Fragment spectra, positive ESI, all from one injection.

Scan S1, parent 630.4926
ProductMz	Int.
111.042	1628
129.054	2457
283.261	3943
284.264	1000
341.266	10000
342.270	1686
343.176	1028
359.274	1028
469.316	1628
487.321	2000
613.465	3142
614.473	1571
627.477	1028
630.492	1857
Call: Likely formula C35H64O8 ([M+NH4]+, ion C35H68NO8+). A better scan would help confirm this. Estimated probability 0.83. Retention time: 9.2 min.
Peak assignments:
630.492 = precursor
613.465 = C35H65O8+ (loss of NH3)
487.321 = C26H47O8+ (loss of C9H21N)
359.274 = C20H39O5+
341.266 = C20H37O4+
283.261 = C18H35O2+
129.054 = C6H9O3+
111.042 = C6H7O2+

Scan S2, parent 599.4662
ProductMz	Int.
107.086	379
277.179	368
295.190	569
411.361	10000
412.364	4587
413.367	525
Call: Likely formula C38H62O5 ([M+H]+, ion C38H63O5+). Estimated probability 0.70. Retention time: 9.4 min.
Chance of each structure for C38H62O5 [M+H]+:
CCC(CCC(C)C1CCC2C3C(=O)C=C4CC(OC(=O)CCCCCCCC(=O)O)CCC4(C)C3CCC12C)C(C)C (in silico) 15%
none of these 85%
Peak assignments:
411.361 = C29H47O+ (loss of C9H16O4)
295.190 = C17H27O4+

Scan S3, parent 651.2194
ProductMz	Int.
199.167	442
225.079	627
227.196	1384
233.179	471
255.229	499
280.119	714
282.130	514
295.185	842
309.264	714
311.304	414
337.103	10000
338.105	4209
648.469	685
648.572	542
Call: Ion formula C36H36NaO10+; adduct and structure open. A better scan would help confirm this. Estimated probability 0.93. Retention time: 9.8 min.
Peak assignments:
199.167 = C12H23O2+

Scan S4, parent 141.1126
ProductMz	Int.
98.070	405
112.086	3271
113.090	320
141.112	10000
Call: [M+H]+ of C6H12N4; best candidate, uncertain: Methenamine, C1N2CN3CN1CN(C2)C3. A better scan would help confirm this. Estimated probability 0.55. Retention time: 9.8 min.
Chance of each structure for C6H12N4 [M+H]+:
Methenamine, C1N2CN3CN1CN(C2)C3 55%
1,3,5-triazatricyclo[3.3.1.03,7]nonan-7-amine, NC12CN3CN(CN1C3)C2 5%
1,3,5,7-tetrazatricyclo[5.1.1.13,5]decane, C1N2CN1CN1CN(C1)C2 4%
none of these 36%
Peak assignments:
141.112 = precursor
112.086 = C5H10N3+ (loss of CH3N)
98.070 = C4H8N3+ (loss of C2H5N)

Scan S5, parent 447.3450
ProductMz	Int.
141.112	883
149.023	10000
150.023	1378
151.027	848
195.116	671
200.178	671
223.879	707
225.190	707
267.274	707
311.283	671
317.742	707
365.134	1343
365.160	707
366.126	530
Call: Ion formula probably C28H47O4+. A better scan would help confirm this. Estimated probability 0.88. Retention time: 9.6 min.
Chance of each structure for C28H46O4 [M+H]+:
Didecyl phthalate, CCCCCCCCCCOC(=O)c1ccccc1C(=O)OCCCCCCCCCC 24%
bis(2-propylheptyl) benzene-1,2-dicarboxylate, CCCCCC(CCC)COC(=O)c1ccccc1C(=O)OCC(CCC)CCCCC 5%
none of these 71%
Peak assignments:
195.116 = C15H15+
149.023 = C8H5O3+

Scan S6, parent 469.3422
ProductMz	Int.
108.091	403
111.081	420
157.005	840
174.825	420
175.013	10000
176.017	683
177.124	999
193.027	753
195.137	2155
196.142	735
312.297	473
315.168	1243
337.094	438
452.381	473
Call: Likely formula C27H49O4P ([M+H]+, ion C27H50O4P+). A better scan would help confirm this. Estimated probability 0.72. Retention time: 9.0 min.
Chance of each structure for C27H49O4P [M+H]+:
CC(C)CCCCCCCCOP(=O)(OCCCCCCCC(C)C)Oc1ccccc1 (in silico) 9%
CCCCCCCCCCCOP(=O)(OCCCCCCCCCC)Oc1ccccc1 (in silico) 4%
none of these 87%
Peak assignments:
315.168 = C16H28O4P+ (loss of C11H22)
175.013 = C6H8O4P+
157.005 = C6H6O3P+
111.081 = C7H11O+

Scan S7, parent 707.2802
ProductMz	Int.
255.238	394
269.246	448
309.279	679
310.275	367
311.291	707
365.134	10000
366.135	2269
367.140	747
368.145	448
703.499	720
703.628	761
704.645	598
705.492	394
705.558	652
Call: Tentatively Di(propylene glycol) dibenzoate, CC(COCC(C)OC(=O)c1ccccc1)OC(=O)c1ccccc1 or a related isomer (C20H22O5, [2M+Na]+). Another ion of the same compound would help confirm this. Estimated probability 0.59. Retention time: 9.2 min.
Peak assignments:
269.246 = C17H33O2+

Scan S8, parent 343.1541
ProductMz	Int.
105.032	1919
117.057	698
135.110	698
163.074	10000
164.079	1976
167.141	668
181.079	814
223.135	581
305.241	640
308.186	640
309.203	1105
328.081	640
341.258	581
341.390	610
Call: Tentatively Di(propylene glycol) dibenzoate, CC(COCC(C)OC(=O)c1ccccc1)OC(=O)c1ccccc1 or a related isomer (C20H22O5, [M+H]+). A better scan would help confirm this. Estimated probability 0.69. Retention time: 9.3 min.
Chance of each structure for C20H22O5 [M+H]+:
Di(propylene glycol) dibenzoate, CC(COCC(C)OC(=O)c1ccccc1)OC(=O)c1ccccc1 46%
3-(3-benzoyloxypropoxy)propyl benzoate, O=C(OCCCOCCCOC(=O)c1ccccc1)c1ccccc1 10%
2-(2-benzoyloxypropoxy)propyl benzoate, CC(COC(=O)c1ccccc1)OCC(C)OC(=O)c1ccccc1 8%
none of these 36%
Peak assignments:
163.074 = C10H11O2+ (loss of C10H12O3)
105.032 = C7H5O+

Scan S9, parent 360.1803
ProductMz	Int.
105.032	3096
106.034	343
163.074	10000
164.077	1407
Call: [M+NH4]+ of C20H22O5; probably Di(propylene glycol) dibenzoate, CC(COCC(C)OC(=O)c1ccccc1)OC(=O)c1ccccc1 or a near isomer. Likely class: Benzene and substituted derivatives. Estimated probability 0.83. Retention time: 9.7 min.
Chance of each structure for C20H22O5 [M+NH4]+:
Di(propylene glycol) dibenzoate, CC(COCC(C)OC(=O)c1ccccc1)OC(=O)c1ccccc1 34%
2-(2-benzoyloxypropoxy)propyl benzoate, CC(COC(=O)c1ccccc1)OCC(C)OC(=O)c1ccccc1 14%
2-(1-benzoyloxypropan-2-yloxy)propyl benzoate, CC(COC(=O)c1ccccc1)OC(C)COC(=O)c1ccccc1 6%
3-(3-benzoyloxypropoxy)propyl benzoate, O=C(OCCCOCCCOC(=O)c1ccccc1)c1ccccc1 4%
none of these 42%
Peak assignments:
163.074 = C10H11O2+ (loss of C10H15NO3)
105.032 = C7H5O+

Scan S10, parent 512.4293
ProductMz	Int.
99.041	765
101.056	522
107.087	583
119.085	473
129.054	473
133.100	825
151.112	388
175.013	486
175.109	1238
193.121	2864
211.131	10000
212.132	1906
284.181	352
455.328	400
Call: Ion formula probably C30H58NO5+. Estimated probability 0.55. Retention time: 8.9 min.
Peak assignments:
211.131 = C12H19O3+
193.121 = C12H17O2+
133.100 = C10H13+
129.054 = C6H9O3+
119.085 = C9H11+
107.087 = C8H11+

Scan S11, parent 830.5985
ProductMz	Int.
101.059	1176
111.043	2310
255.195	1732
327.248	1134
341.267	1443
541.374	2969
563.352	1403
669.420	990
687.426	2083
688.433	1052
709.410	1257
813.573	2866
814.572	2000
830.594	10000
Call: Ion formula probably C45H84NO12+. A better scan would help confirm this. Estimated probability 0.80. Retention time: 9.3 min.
Peak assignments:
830.594 = precursor
813.573 = C45H81O12+ (loss of NH3)
687.426 = C36H63O12+ (loss of C9H21N)
541.374 = C30H53O8+
341.267 = C20H37O4+
327.248 = C19H35O4+
255.195 = C15H27O3+
111.043 = C6H7O2+
101.059 = C5H9O2+

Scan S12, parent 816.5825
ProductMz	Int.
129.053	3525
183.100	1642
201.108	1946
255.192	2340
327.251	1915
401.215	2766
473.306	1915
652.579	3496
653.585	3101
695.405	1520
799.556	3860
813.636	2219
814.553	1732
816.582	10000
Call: Ion formula probably C44H82NO12+. A better scan would help confirm this. Estimated probability 0.77. Retention time: 9.1 min.
Peak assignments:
816.582 = precursor
799.556 = C44H79O12+ (loss of NH3)
652.579 = C40H78NO5+ (loss of C4H4O7)
473.306 = C25H45O8+
401.215 = C20H33O8+
327.251 = C19H35O4+
255.192 = C15H27O3+
183.100 = C10H15O3+
129.053 = C6H9O3+

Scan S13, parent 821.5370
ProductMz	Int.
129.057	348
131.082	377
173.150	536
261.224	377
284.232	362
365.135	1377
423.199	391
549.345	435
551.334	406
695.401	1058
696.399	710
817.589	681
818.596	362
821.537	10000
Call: Likely formula C44H78O12 ([M+Na]+, ion C44H78NaO12+). Another ion of the same compound would help confirm this. Estimated probability 0.72. Retention time: 9.1 min.
Peak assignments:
821.537 = precursor
695.401 = C35H60NaO12+ (loss of C9H18)
549.345 = C31H49O8+

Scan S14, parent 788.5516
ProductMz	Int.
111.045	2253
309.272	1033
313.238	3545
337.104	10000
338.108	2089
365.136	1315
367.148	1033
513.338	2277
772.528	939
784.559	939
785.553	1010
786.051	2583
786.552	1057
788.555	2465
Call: Likely formula C42H74O12 ([M+NH4]+, ion C42H78NO12+). Another ion of the same compound would help confirm this. Estimated probability 0.77. Retention time: 9.0 min.
Peak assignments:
513.338 = C28H49O8+
365.136 = C22H21O5+
337.104 = C20H17O5+
313.238 = C18H33O4+
111.045 = C6H7O2+

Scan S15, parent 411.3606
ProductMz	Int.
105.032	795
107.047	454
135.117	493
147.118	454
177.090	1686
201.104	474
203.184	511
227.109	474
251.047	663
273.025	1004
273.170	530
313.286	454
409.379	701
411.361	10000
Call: Ion formula probably C29H47O+. May be an in-source fragment. Retention time: 9.4 min.

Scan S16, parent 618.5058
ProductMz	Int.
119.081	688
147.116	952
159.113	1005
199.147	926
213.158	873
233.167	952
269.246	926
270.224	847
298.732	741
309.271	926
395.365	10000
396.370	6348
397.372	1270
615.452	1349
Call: Ion formula probably C38H68NO5+. A better scan would help confirm this. Estimated probability 0.81. Retention time: 9.5 min.
Peak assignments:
395.365 = C29H47+
269.246 = C17H33O2+
199.147 = C15H19+
147.116 = C11H15+

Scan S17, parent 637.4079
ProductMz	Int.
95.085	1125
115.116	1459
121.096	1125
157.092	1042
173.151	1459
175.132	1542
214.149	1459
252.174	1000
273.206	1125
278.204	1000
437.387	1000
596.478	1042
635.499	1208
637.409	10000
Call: Ion formula probably C34H62KO8+. Another ion of the same compound would help confirm this. Retention time: 9.0 min.

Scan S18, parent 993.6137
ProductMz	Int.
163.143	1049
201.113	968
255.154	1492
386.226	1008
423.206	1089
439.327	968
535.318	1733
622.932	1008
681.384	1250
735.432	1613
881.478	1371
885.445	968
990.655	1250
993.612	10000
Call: Likely formula C52H90O16 ([M+Na]+, ion C52H90NaO16+). A better scan would help confirm this. Estimated probability 0.72. Retention time: 9.1 min.
Peak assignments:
993.612 = precursor
881.478 = C44H74NaO16+ (loss of C8H16)
255.154 = C12H24NaO4+
201.113 = C10H17O4+

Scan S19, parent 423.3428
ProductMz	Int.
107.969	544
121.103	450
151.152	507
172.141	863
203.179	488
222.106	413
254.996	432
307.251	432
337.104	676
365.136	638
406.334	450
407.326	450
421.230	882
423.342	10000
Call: Ion formula C24H48NaO4+; adduct and structure open. Another ion of the same compound would help confirm this. Retention time: 9.1 min.

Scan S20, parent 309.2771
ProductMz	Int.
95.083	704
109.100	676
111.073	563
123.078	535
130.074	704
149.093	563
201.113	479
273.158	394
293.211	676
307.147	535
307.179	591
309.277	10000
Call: Ion formula probably C20H37O2+. A better scan would help confirm this. Retention time: 9.2 min.

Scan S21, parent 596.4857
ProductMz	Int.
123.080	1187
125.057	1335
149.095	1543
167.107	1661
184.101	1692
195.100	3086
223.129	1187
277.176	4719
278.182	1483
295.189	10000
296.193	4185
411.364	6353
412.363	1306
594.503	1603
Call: Ion formula probably C35H66NO6+. A better scan would help confirm this. Estimated probability 0.87. Retention time: 9.3 min.
Peak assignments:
295.189 = C17H27O4+
277.176 = C17H25O3+
223.129 = C13H19O3+
195.100 = C11H15O3+
167.107 = C10H15O2+
149.095 = C10H13O+
125.057 = C7H9O2+
123.080 = C8H11O+

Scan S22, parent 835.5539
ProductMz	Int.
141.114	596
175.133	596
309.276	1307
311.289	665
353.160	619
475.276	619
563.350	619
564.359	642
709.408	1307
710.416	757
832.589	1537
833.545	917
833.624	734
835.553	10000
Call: Likely formula C45H80O12 ([M+Na]+, ion C45H80NaO12+). Another ion of the same compound would help confirm this. Estimated probability 0.73. Retention time: 9.2 min.
Peak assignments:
835.553 = precursor
709.408 = C36H62NaO12+ (loss of C9H18)
475.276 = C20H43O12+
353.160 = C18H25O7+
311.289 = C20H39O2+
175.133 = C9H19O3+

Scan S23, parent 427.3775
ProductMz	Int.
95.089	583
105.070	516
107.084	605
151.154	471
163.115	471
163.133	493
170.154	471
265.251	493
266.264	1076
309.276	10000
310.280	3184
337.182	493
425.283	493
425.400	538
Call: Ion formula probably C26H51O4+. Estimated probability 0.60. Retention time: 9.2 min.
Chance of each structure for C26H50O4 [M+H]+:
2-(2-butoxyethoxy)ethyl (Z)-octadec-9-enoate, CCCCCCCCC=CCCCCCCCC(=O)OCCOCCOCCCC 38%
CCCCCCCCC=CCCCCCCCC(=O)OCCOCC(C)OCCC (in silico) 4%
none of these 58%
Peak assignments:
309.276 = C20H37O2+ (loss of C6H14O2)
265.251 = C18H33O+ (loss of C8H18O3)
163.133 = C8H19O3+
107.084 = C8H11+
105.070 = C8H9+

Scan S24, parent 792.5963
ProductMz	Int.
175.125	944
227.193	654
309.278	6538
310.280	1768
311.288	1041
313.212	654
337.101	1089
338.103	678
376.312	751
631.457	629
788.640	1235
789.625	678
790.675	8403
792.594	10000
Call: Ion formula probably C44H83NNaO9+. Another ion of the same compound would help confirm this. Retention time: 9.8 min.

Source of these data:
Organism or sample type: Homo sapiens
Mass spectrometer: maXis
Study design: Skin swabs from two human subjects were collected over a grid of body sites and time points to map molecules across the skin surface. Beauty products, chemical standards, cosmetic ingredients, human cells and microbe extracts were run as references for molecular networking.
Material: skin swab
Project: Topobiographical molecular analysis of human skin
